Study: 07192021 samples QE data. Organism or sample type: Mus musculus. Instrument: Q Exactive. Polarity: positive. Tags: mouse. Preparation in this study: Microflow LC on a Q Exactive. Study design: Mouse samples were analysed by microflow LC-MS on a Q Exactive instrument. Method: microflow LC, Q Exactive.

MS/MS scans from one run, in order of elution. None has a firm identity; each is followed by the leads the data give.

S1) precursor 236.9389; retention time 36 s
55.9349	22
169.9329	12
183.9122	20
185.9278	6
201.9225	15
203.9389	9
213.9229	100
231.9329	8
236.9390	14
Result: Likely inorganic or metal-containing ion.

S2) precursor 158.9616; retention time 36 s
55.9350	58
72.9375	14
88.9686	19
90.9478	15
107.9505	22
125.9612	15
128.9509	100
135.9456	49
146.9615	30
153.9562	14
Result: Likely inorganic or metal-containing ion.

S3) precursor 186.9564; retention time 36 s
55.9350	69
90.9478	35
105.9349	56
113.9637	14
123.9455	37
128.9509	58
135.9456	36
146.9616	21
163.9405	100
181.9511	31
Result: Likely inorganic or metal-containing ion.

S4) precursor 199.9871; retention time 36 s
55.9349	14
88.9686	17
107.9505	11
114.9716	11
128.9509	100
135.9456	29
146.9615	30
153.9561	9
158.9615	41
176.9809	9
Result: Likely inorganic or metal-containing ion.

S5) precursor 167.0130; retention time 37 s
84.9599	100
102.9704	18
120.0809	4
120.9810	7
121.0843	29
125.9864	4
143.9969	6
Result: Reads as calcium adduct ion (CaC5H7N2O2+). This scan alone may not settle the call.

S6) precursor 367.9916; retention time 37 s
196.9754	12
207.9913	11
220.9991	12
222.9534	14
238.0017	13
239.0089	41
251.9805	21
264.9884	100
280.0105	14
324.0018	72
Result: Likely metal adduct ion.

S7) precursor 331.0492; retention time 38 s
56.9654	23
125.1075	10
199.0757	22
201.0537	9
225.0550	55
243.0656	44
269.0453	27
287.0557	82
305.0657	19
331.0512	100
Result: Reads as calcium adduct ion (CaC15H15O6+).

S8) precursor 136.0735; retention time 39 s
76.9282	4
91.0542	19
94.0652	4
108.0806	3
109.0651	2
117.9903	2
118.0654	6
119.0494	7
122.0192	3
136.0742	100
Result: Unknown.

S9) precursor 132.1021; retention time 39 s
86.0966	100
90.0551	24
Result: Tentatively Leucine, CC(C)CC(N)C(=O)O or a related isomer (C6H13NO2, [M+H]+). Likely class: Carboxylic acids and derivatives.
Possible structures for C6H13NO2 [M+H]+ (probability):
- Leucine, CC(C)CC(N)C(=O)O (0.56)
- Isoleucine, CCC(C)C(N)C(=O)O (0.06)
- something else (0.38)
Fragment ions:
- 86.0966 C5H12N+ (CH2O2 lost)
- 90.0551 C3H8NO2+ (C3H6 lost)

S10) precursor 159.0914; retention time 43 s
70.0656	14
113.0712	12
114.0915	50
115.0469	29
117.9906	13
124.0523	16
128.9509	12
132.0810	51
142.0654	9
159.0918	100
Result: Tentative composition C10H11N2+.

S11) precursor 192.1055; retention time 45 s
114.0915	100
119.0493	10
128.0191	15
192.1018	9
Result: Tentative formulas, best first: C8H18NO2S+ (score 0.38, explains 39%).

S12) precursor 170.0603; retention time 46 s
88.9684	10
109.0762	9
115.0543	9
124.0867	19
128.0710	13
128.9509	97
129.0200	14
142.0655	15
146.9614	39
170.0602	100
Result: The ion is C11H8NO+. This scan alone may not settle the call. Much of the strong signal is not assigned to this ion.

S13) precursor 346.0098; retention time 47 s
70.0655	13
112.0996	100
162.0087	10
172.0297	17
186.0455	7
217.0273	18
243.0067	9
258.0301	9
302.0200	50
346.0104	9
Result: Reads as iron adduct ion (FeC10H14N2O8+). This scan alone may not settle the call.

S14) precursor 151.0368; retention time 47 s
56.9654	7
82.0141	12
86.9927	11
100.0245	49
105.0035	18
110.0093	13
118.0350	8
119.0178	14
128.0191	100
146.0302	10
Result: Reads as magnesium adduct ion (MgC8H8Na+).

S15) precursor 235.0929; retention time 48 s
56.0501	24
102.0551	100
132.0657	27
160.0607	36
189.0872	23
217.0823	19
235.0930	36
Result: Likely Ethylenediaminetriacetic acid, O=C(O)CNCCN(CC(=O)O)CC(=O)O (C8H14N2O6, [M+H]+). Likely class: Carboxylic acids and derivatives.
Possible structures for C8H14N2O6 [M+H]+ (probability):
- Ethylenediaminetriacetic acid, O=C(O)CNCCN(CC(=O)O)CC(=O)O (0.71)
- something else (0.29)
Fragment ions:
- 56.0501 C3H6N+ (C5H9NO6 lost)
- 102.0551 C4H8NO2+ (C4H7NO4 lost)
- 132.0657 C5H10NO3+ (C3H5NO3 lost)
- 160.0607 C6H10NO4+ (C2H5NO2 lost)
- 189.0872 C7H13N2O4+ (CH2O2 lost)
- 217.0823 C8H13N2O5+ (H2O lost)
- 235.0930 precursor

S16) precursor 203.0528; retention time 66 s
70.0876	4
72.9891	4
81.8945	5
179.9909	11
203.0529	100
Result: Tentative composition C6H12NaO6+.

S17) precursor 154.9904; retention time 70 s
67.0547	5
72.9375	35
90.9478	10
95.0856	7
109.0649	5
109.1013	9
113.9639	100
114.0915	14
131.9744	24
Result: Reads as iron adduct ion (FeC4H7N2O+).

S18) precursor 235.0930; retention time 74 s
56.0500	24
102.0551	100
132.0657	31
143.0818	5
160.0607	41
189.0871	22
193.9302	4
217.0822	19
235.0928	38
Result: Likely Ethylenediaminetriacetic acid, O=C(O)CNCCN(CC(=O)O)CC(=O)O (C8H14N2O6, [M+H]+). Likely class: Carboxylic acids and derivatives.
Possible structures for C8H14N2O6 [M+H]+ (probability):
- Ethylenediaminetriacetic acid, O=C(O)CNCCN(CC(=O)O)CC(=O)O (0.71)
- something else (0.29)
Fragment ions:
- 56.0500 C3H6N+ (C5H9NO6 lost)
- 102.0551 C4H8NO2+ (C4H7NO4 lost)
- 132.0657 C5H10NO3+ (C3H5NO3 lost)
- 143.0818 C6H11N2O2+ (C2H4O4 lost)
- 160.0607 C6H10NO4+ (C2H5NO2 lost)
- 189.0871 C7H13N2O4+ (CH2O2 lost)
- 217.0822 C8H13N2O5+ (H2O lost)
- 235.0928 precursor

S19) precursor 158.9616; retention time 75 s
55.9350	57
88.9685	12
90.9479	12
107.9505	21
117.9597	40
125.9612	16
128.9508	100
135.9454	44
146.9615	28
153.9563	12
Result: Likely inorganic or metal-containing ion.

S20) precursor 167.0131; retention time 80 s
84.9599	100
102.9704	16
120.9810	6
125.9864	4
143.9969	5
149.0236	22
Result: Reads as calcium adduct ion (CaC5H7N2O2+). This scan alone may not settle the call.

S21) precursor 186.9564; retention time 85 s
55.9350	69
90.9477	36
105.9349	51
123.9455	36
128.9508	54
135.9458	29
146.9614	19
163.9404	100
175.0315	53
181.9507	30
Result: Likely inorganic or metal-containing ion.

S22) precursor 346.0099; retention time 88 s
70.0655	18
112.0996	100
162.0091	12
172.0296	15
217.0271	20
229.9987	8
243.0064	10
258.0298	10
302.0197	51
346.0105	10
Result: Reads as iron adduct ion (FeC10H14N2O8+). This scan alone may not settle the call.

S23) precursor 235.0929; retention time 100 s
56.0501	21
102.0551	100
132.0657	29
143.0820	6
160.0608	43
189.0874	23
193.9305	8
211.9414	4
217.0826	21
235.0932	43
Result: Likely Ethylenediaminetriacetic acid, O=C(O)CNCCN(CC(=O)O)CC(=O)O (C8H14N2O6, [M+H]+).
Possible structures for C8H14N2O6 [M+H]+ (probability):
- Ethylenediaminetriacetic acid, O=C(O)CNCCN(CC(=O)O)CC(=O)O (0.71)
- something else (0.29)
Fragment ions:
- 56.0501 C3H6N+ (C5H9NO6 lost)
- 102.0551 C4H8NO2+ (C4H7NO4 lost)
- 132.0657 C5H10NO3+ (C3H5NO3 lost)
- 143.0820 C6H11N2O2+ (C2H4O4 lost)
- 160.0608 C6H10NO4+ (C2H5NO2 lost)
- 189.0874 C7H13N2O4+ (CH2O2 lost)
- 217.0826 C8H13N2O5+ (H2O lost)
- 235.0932 precursor

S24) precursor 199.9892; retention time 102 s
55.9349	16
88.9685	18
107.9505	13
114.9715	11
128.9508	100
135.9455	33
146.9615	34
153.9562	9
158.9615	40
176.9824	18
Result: Likely inorganic or metal-containing ion.

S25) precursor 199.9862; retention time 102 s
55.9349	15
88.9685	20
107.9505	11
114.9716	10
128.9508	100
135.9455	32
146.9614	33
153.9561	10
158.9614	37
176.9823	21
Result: Likely inorganic or metal-containing ion.

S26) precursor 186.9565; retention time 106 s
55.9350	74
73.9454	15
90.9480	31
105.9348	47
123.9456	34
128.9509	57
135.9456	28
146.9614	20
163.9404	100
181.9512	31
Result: Likely inorganic or metal-containing ion.

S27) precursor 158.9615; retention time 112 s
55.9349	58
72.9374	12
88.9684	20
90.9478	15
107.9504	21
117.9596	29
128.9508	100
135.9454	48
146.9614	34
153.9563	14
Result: Likely inorganic or metal-containing ion.

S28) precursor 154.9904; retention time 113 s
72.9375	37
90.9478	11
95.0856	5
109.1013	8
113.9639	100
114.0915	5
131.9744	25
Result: Likely inorganic or metal-containing ion.

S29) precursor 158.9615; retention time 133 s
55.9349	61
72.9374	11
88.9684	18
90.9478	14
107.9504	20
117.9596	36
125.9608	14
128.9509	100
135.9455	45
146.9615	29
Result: Likely inorganic or metal-containing ion.

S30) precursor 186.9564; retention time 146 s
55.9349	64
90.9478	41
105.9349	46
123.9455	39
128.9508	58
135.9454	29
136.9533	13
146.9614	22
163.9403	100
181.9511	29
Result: Likely inorganic or metal-containing ion.
